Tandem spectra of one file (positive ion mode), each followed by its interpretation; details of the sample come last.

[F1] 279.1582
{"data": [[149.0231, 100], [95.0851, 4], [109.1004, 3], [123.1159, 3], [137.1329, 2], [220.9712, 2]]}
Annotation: Tentatively Dibutyl phthalate, CCCCOC(=O)c1ccccc1C(=O)OCCCC or a related isomer (C16H22O4, [M+H]+). Class: Benzene and substituted derivatives. tR 12.6 min.
Structure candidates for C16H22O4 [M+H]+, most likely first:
Dibutyl phthalate, CCCCOC(=O)c1ccccc1C(=O)OCCCC: 0.52
Diisobutyl phthalate, CC(C)COC(=O)c1ccccc1C(=O)OCC(C)C: 0.07
MEHP, CCCCC(CC)COC(=O)c1ccccc1C(=O)O: 0.05
none of these: 0.36
Peaks:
95.0851 = C7H11+ loss of C9H12O4
149.0231 = C8H5O3+ loss of C8H18O

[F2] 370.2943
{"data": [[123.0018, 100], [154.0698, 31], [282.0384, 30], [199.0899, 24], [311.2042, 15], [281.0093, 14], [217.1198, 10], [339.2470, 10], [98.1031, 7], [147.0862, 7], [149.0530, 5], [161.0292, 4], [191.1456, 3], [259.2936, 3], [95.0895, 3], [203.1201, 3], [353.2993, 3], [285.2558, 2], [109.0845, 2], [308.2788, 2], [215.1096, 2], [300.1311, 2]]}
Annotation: Tentative composition C21H40NO4+. This scan alone may not settle the call. Much of the strong signal is not assigned to this ion. tR 12.7 min.

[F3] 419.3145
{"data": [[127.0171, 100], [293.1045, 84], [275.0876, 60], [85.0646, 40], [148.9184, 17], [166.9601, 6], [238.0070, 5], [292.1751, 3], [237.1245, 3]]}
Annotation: Tentative composition C26H43O4+. Much of the strong signal is not assigned to this ion. tR 12.8 min.

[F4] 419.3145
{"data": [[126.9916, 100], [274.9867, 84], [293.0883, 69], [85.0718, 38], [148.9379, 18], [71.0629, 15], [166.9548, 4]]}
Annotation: Composition C26H43O4+; not identified further. This scan alone may not settle the call. Much of the strong signal is not assigned to this ion. tR 13.0 min.

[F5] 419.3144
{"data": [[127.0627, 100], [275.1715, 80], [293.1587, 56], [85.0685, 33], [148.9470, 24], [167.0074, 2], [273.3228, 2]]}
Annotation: Composition C26H43O4+; not identified further. This scan alone may not settle the call. Much of the strong signal is not assigned to this ion. tR 13.2 min.

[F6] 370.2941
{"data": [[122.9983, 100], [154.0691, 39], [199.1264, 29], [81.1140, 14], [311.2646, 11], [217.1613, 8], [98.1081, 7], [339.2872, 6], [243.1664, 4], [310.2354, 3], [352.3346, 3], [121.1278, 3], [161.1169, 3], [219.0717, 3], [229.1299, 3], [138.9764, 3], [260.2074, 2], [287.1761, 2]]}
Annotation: Tentative composition C21H40NO4+. This scan alone may not settle the call. Much of the strong signal is not assigned to this ion. tR 13.3 min.

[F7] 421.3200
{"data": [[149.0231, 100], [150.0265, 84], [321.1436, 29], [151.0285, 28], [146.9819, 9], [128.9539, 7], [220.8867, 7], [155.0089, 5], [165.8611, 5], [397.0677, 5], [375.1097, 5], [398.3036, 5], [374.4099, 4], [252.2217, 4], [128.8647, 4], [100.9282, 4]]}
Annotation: Tentative composition C26H43O4+. What was isolated is the M+2 isotope of that ion. tR 13.4 min.

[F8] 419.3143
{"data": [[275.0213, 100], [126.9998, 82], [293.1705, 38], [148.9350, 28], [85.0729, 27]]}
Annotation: Composition C26H43O4+; not identified further. This scan alone may not settle the call. Much of the strong signal is not assigned to this ion. tR 13.5 min.

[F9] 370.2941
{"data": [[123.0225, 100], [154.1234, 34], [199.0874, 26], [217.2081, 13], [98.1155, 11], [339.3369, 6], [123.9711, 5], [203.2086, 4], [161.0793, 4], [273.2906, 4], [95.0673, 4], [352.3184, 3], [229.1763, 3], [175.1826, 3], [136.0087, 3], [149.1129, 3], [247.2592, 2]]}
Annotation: Tentative composition C21H40NO4+. tR 13.5 min.

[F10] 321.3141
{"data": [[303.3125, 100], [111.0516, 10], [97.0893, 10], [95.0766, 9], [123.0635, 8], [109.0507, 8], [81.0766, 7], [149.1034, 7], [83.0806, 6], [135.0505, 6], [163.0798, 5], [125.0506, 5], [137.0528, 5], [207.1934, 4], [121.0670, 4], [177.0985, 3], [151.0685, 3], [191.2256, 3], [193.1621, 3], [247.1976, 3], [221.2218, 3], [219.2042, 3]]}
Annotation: Composition C22H41O+; not identified further. This scan alone may not settle the call. Much of the strong signal is not assigned to this ion. tR 13.6 min.

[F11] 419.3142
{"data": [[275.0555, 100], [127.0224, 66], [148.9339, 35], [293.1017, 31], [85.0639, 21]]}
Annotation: Composition C26H43O4+; not identified further. This scan alone may not settle the call. Much of the strong signal is not assigned to this ion. tR 13.7 min.

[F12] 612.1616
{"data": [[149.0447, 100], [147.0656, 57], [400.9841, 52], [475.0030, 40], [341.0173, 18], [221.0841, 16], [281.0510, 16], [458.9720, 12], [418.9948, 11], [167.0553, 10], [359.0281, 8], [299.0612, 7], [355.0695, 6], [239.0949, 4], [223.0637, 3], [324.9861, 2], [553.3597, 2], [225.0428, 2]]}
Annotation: Likely siloxane background ion. tR 13.8 min.

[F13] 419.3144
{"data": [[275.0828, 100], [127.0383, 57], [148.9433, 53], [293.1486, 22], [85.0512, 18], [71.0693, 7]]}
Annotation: Composition C26H43O4+; not identified further. This scan alone may not settle the call. Much of the strong signal is not assigned to this ion. tR 13.9 min.

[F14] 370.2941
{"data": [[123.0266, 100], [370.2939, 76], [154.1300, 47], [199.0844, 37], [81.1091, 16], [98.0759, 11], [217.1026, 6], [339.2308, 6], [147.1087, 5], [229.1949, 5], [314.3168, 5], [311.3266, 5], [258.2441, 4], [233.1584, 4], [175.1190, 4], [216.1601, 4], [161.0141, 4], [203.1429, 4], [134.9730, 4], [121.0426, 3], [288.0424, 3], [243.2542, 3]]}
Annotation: Tentative composition C21H40NO4+. This scan alone may not settle the call. Much of the strong signal is not assigned to this ion. tR 13.9 min.

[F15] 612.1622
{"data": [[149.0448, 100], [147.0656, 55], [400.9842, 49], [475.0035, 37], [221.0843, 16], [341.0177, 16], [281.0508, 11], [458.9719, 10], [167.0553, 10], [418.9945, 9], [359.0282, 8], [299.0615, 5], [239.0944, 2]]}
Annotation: Likely siloxane background ion. tR 13.9 min.

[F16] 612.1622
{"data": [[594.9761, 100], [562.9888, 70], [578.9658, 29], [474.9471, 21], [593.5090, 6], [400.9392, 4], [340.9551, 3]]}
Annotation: Likely siloxane background ion. This scan alone may not settle the call. tR 13.9 min.

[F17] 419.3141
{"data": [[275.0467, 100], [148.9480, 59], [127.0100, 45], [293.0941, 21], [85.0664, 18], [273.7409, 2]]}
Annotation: Composition C26H43O4+; not identified further. This scan alone may not settle the call. Much of the strong signal is not assigned to this ion. tR 14.0 min.

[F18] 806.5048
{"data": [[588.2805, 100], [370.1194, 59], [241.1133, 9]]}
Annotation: Tentative composition C48H69N3NaO6+. This scan alone may not settle the call. tR 14.1 min.

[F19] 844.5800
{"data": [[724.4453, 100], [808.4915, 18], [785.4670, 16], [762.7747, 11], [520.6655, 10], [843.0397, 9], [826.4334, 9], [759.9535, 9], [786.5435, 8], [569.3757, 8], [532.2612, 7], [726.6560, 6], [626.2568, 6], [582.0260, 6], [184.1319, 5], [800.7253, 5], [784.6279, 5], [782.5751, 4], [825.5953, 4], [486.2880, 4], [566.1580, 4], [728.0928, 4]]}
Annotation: Tentative composition C49H83NO8P+. This scan alone may not settle the call. Much of the strong signal is not assigned to this ion. tR 14.1 min.

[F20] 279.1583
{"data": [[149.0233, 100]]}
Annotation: Likely formula C16H22O4 ([M+H]+, ion C16H23O4+). Class: Benzene and substituted derivatives. This scan alone may not settle the call. tR 14.2 min.
Structure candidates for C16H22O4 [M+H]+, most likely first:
Dibutyl phthalate, CCCCOC(=O)c1ccccc1C(=O)OCCCC: 0.25
Diisobutyl phthalate, CC(C)COC(=O)c1ccccc1C(=O)OCC(C)C: 0.07
Octyl hydrogen phthalate, CCCCCCCCOC(=O)c1ccccc1C(=O)O: 0.06
none of these: 0.62
Peaks:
149.0233 = C8H5O3+ loss of C8H18O

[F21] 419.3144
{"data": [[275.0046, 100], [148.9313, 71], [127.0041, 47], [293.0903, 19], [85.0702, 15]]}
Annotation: Tentative composition C26H43O4+. This scan alone may not settle the call. Much of the strong signal is not assigned to this ion. tR 14.2 min.

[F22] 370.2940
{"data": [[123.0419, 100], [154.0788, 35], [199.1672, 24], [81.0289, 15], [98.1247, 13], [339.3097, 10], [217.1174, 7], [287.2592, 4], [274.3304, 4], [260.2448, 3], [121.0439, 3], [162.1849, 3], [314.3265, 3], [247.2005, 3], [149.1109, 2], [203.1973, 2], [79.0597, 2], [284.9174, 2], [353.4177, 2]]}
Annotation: Tentative composition C21H40NO4+. Much of the strong signal is not assigned to this ion. tR 14.3 min.

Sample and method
Species: Homo sapiens
Instrument: LTQ Velos ETD
Method: LC-MS/MS lipidomics positive mode
Material: blood plasma
Clinical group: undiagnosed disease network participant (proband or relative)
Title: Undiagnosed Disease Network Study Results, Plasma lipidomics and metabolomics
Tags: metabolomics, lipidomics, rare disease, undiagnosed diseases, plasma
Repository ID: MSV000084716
